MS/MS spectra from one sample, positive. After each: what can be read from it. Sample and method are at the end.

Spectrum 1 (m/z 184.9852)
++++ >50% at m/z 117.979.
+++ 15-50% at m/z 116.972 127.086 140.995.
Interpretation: Likely inorganic or metal-containing ion. Retention time: 764 s. CE 50.

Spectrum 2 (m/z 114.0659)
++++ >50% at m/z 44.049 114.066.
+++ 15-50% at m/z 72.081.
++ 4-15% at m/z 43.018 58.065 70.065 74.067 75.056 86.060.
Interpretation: [M+H]+ of C4H7N3O, probably Creatinine, CN1CC(=O)NC1=N. Retention time: 764 s. CE 50.
Assigned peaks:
m/z 43.018 C2H3O+ loss of C2H5N3
m/z 44.049 C2H6N+ loss of C2H2N2O
m/z 58.065 C3H8N+ loss of CN2O
m/z 114.066 C4H8N3O+ precursor
Possible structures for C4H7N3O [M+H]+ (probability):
Creatinine, CN1CC(=O)NC1=N: 87%
none of these: 13%

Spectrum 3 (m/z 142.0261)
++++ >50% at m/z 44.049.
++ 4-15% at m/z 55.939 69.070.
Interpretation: Ion C2H9NO4P+, likely [M+H]+ of C2H8NO4P; structure open. Retention time: 764 s. CE 50.
Assigned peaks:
m/z 44.049 C2H6N+ loss of H3PO4
Possible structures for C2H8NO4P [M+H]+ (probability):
Ethanolamine phosphate, NCCOP(=O)(O)O: 15%
none of these: 85%

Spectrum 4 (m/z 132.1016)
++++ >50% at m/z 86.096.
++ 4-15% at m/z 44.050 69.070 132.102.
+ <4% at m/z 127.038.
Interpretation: [M+H]+ of C6H13NO2; probably Leucine, CC(C)CC(N)C(=O)O or a near isomer. Class: Carboxylic acids and derivatives. Retention time: 765 s. CE 50.
Assigned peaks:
m/z 44.050 C2H6N+ loss of C4H8O2
m/z 69.070 C5H9+ loss of CH5NO2
m/z 86.096 C5H12N+ loss of CH2O2
m/z 132.102 C6H14NO2+ precursor
Possible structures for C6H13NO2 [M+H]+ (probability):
Leucine, CC(C)CC(N)C(=O)O: 82%
none of these: 18%

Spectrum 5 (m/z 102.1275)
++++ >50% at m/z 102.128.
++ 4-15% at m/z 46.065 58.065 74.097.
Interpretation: [M+H]+ of C6H15N, probably Triethylamine, CCN(CC)CC. Retention time: 765 s. CE 50.
Assigned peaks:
m/z 46.065 C2H8N+ loss of C4H8
m/z 58.065 C3H8N+ loss of C3H8
m/z 74.097 C4H12N+ loss of C2H4
m/z 102.128 C6H16N+ precursor
Possible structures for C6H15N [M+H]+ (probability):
Triethylamine, CCN(CC)CC: 71%
none of these: 29%

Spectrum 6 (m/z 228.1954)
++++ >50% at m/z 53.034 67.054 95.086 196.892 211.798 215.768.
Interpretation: The ion is C13H26NO2+. Much of the strong signal is not assigned to this ion. Retention time: 765 s. CE 50.

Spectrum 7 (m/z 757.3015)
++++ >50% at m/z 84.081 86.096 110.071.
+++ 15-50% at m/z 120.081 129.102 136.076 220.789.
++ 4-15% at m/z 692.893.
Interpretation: By mass alone: 136.076 C8H10NO+, 129.102 C6H13N2O+, 120.081 C8H10N+, 110.071 C5H8N3+, 86.096 C5H12N+, 84.081 C5H10N+. Possible markers: 136.076 (tyrosine immonium), 120.081 (phenylalanine immonium), 110.071 (histidine immonium). Formula: undetermined. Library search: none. Retention time: 765 s. CE 50.

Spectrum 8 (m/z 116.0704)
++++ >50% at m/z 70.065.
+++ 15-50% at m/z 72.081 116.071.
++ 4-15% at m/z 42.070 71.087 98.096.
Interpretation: Ion C5H10NO2+, likely [M+H]+ of C5H9NO2; structure open. Class: Carboxylic acids and derivatives. Retention time: 766 s. CE 50.
Assigned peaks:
m/z 70.065 C4H8N+ loss of CH2O2
m/z 72.081 C4H10N+ loss of CO2
m/z 116.071 C5H10NO2+ precursor
Possible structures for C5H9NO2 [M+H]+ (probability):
Proline, O=C(O)C1CCCN1: 37%
Allylglycine, C=CCC(N)C(=O)O: 4%
none of these: 59%

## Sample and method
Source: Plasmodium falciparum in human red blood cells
Instrument: Thermo Orbitrap Exploris 240
Dose: 41 µM
Time: 8 h
Health: infected
Strain: PfD7-GFP
Material: red blood cells
This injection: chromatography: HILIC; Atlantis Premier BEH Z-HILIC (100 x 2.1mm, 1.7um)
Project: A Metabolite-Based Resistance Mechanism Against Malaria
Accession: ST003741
